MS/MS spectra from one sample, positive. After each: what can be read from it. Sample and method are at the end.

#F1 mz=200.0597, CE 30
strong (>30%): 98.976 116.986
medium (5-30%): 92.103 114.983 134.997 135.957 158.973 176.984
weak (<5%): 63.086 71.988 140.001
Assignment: Probably not a sample metabolite as such: calcium adduct ion, CaC7H14NO3+. The spectrum may be mixed. RT 60 s.

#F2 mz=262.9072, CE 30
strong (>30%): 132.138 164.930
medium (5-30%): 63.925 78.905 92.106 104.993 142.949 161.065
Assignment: Reads as inorganic or metal-containing ion. The spectrum may be mixed. RT 60 s.

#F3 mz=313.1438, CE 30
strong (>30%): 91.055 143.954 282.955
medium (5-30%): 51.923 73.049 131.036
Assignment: C19H21O4+; most likely C19H20O4 as [M+H]+. No structure assigned. The spectrum may be mixed. RT 60 s.

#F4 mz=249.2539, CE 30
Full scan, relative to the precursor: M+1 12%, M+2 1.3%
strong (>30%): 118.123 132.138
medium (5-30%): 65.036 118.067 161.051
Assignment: Low-mass fragments fit 132.138 C7H18NO+, 118.123 C6H16NO+. No formula scored well. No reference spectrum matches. RT 61 s.

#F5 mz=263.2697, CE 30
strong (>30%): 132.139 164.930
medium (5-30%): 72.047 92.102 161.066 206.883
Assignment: Tentative composition C14H35N2O2+. This scan alone may not settle the call. Much of the strong signal is not assigned to this ion. The spectrum may be mixed. RT 61 s.

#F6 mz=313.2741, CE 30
strong (>30%): 91.055 [C7H7+] 149.023
medium (5-30%): 57.071 [C4H9+] 109.102 [C8H13+] 115.057 168.840 176.810 240.233 313.275 [C19H37O3+ (precursor)]
Assignment: Tentative composition C19H37O3+. The spectrum may be mixed. RT 61 s.
Possible structures for C19H36O3 [M+H]+ (probability): 20% 1-cyclohexyl-2,6-diethoxy-1-(ethoxymethyl)cyclohexane, CCOCC1(C2CCCCC2)C(OCC)CCCC1OCC; 7% Methyl-11-Ketostearat, CCCCCCCC(=O)CCCCCCCCCC(=O)OC; 4% Methyl 9-oxooctadecanoate, CCCCCCCCCC(=O)CCCCCCCC(=O)OC; 69% none of these

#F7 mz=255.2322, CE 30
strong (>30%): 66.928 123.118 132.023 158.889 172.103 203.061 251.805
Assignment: Tentative composition C16H31O2+. This scan alone may not settle the call. Much of the strong signal is not assigned to this ion. The spectrum may be mixed. RT 61 s.

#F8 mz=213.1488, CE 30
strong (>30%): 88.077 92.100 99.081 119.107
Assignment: Tentative composition C12H21O3+. This scan alone may not settle the call. The spectrum may be mixed. RT 61 s.

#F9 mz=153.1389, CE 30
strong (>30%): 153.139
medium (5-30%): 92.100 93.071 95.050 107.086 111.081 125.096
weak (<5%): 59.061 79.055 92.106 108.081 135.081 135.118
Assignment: Tentative composition C9H17N2+. This scan alone may not settle the call. The spectrum may be mixed. RT 61 s.

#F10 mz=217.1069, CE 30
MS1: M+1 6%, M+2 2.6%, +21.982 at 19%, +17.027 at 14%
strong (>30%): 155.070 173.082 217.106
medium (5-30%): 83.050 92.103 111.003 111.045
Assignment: Low-mass fragments fit 111.045 C6H7O2+, 83.050 C5H7O+. No formula scored well. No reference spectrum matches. RT 62 s.

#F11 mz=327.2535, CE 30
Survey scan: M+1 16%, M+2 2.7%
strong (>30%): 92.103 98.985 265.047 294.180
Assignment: Tentative composition C19H35O4+. This scan alone may not settle the call. Much of the strong signal is not assigned to this ion. RT 62 s.

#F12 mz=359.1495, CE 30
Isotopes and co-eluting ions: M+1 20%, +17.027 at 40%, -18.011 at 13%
strong (>30%): 91.055 [C7H7+]
medium (5-30%): 59.061 69.034 [C4H5O+]
weak (<5%): 58.056 71.086 81.024 81.034 90.882 105.034 [C7H5O+] 316.960
Assignment: C20H23O6+; most likely C20H22O6 as [M+H]+. No structure assigned. RT 63 s.
Possible structures for C20H22O6 [M+H]+ (probability): 30% OCC(O)C1OC(c2ccccc2)OC2COC(c3ccccc3)OC21; 4% OC1COC(c2ccccc2)OC2COC(c3ccccc3)OC2C1O; 3% OCC1OC(c2ccccc2)OC2C(CO)OC(c3ccccc3)OC12; 3% OCC1OC(c2ccccc2)OC1C1OC(c2ccccc2)OC1CO; 3% OCC1OC(c2ccccc2)OC(C2COC(c3ccccc3)O2)C1O; 57% none of these

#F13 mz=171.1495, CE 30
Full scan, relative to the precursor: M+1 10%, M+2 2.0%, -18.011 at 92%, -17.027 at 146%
strong (>30%): 72.045 [C3H6NO+ (loss of C6H13N)] 89.072 [C3H9N2O+ (loss of C6H10)] 171.150 [C9H19N2O+ (precursor)]
medium (5-30%): 57.071 [C4H9+ (loss of C5H10N2O)] 83.086 [C6H11+ (loss of C3H8N2O)] 93.071 [C7H9+ (loss of C2H10N2O)] 107.087 [C8H11+ (loss of CH8N2O)] 111.081 [C7H11O+ (loss of C2H8N2)] 112.095 153.091 153.859
Assignment: Tentatively 3-Cyclohexyl-1,1-dimethylurea, CN(C)C(=O)NC1CCCCC1 (C9H18N2O, [M+H]+). RT 63 s.
Possible structures for C9H18N2O [M+H]+ (probability): 64% 3-Cyclohexyl-1,1-dimethylurea, CN(C)C(=O)NC1CCCCC1; 36% none of these

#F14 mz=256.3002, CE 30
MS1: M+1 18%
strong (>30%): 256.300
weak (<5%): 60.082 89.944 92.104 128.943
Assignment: The ion is C17H38N+. RT 63 s.

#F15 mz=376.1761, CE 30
strong (>30%): 91.055 [C7H7+] 92.100 92.105 123.037 135.080 [C9H11O+] 191.107 [C12H15O2+ (loss of C8H11NO4)] 276.142
Assignment: C20H26NO6+; most likely C20H22O6 as [M+NH4]+. No structure assigned. This scan alone may not settle the call. The spectrum may be mixed. RT 63 s.
Possible structures for C20H22O6 [M+NH4]+ (probability): 14% OCC(O)C1OC(c2ccccc2)OC2COC(c3ccccc3)OC21; 8% OCC1OC(c2ccccc2)OC2C(CO)OC(c3ccccc3)OC12; 5% OCC1OC(c2ccccc2)OCC(O)C2OC(c3ccccc3)OC12; 5% OC1COC(c2ccccc2)OCC2OC(c3ccccc3)OC2C1O; 5% OC1COC(c2ccccc2)OC(C2COC(c3ccccc3)O2)C1O; 63% none of these

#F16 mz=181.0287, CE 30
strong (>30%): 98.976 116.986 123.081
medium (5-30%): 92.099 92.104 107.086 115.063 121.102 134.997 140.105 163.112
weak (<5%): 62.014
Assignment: Probably not a sample metabolite as such: calcium adduct ion, CaC6H9N2O2+. The spectrum may be mixed. RT 64 s.

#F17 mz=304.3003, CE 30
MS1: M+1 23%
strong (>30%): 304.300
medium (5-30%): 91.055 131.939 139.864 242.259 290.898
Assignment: Tentative composition C21H38N+. RT 64 s.

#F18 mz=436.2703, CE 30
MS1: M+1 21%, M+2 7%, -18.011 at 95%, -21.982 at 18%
strong (>30%): 135.081 [C9H11O+] 209.118 [C12H17O3+] 282.953
medium (5-30%): 193.248
Assignment: Tentative composition C24H38NO6+. Another ion of the same compound would help confirm this. RT 64 s.

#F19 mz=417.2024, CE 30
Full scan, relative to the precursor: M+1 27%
strong (>30%): 59.061 [C2H7N2+]
medium (5-30%): 70.007 92.105 345.136 [C19H21O6+ (loss of C3H8N2)]
Assignment: Tentative composition C22H29N2O6+. Another ion of the same compound would help confirm this. RT 65 s.

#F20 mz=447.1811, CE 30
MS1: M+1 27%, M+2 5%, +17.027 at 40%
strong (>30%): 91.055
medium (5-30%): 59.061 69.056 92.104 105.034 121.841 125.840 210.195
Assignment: Low-mass fragments fit 91.055 C7H7+, 59.061 C2H7N2+. Possible markers: 91.055 (benzyl or tropylium). No formula scored well. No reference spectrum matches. RT 66 s.

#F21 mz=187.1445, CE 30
strong (>30%): 145.097 [C6H13N2O2+ (loss of C3H6)]
medium (5-30%): 53.901 60.056 60.082 [C3H10N+ (loss of C6H9NO2)] 70.933 70.937 76.967 77.978 92.105 98.985 104.993 187.145 [C9H19N2O2+ (precursor)]
Assignment: Tentative composition C9H19N2O2+. This scan alone may not settle the call. The spectrum may be mixed. RT 66 s.

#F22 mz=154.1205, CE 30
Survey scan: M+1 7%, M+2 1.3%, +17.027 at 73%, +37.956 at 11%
strong (>30%): 92.102 111.066 125.081 154.121 [C7H17NNaO+ (precursor)]
medium (5-30%): 57.000 58.066 [C3H8N+ (loss of C4H9NaO)] 72.082 [C4H10N+ (loss of C3H7NaO)] 84.081 [C5H10N+ (loss of C2H7NaO)]
Assignment: Tentative composition C7H17NNaO+. This scan alone may not settle the call. RT 67 s.
Possible structures for C7H17NO [M+Na]+ (probability): 18% N,N-diethylpropan-2-amine oxide, CC[N+]([O-])(CC)C(C)C; 5% N,N-diethylpropan-1-amine oxide, CCC[N+]([O-])(CC)CC (in silico); 77% none of these

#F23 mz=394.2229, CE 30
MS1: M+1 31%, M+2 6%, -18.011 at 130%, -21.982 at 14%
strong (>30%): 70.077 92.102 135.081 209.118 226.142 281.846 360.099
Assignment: Tentative composition C21H32NO6+. This scan alone may not settle the call. RT 68 s.

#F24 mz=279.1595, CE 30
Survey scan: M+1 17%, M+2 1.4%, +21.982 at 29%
strong (>30%): 149.024 [C8H5O3+ (loss of C8H18O)]
medium (5-30%): 57.071 [C4H9+]
weak (<5%): 98.976 167.034 273.770
Assignment: C16H23O4+; most likely C16H22O4 as [M+H]+. No structure assigned. RT 68 s.
Possible structures for C16H22O4 [M+H]+ (probability): 30% Dibutyl phthalate, CCCCOC(=O)c1ccccc1C(=O)OCCCC; 15% Diisobutyl phthalate, CC(C)COC(=O)c1ccccc1C(=O)OCC(C)C; 55% none of these

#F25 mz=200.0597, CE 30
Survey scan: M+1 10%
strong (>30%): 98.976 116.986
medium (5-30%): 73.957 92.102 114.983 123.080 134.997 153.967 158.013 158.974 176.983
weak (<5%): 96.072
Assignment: Probably not a sample metabolite as such: calcium adduct ion, CaC7H14NO3+. RT 69 s.

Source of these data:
Source: Homo sapiens
Acquired on: Thermo Q Exactive Orbitrap
Strain: A375
Material: melanoma cells
Method: positive ion mode, C18 reversed phase
Extract: methanol
Sample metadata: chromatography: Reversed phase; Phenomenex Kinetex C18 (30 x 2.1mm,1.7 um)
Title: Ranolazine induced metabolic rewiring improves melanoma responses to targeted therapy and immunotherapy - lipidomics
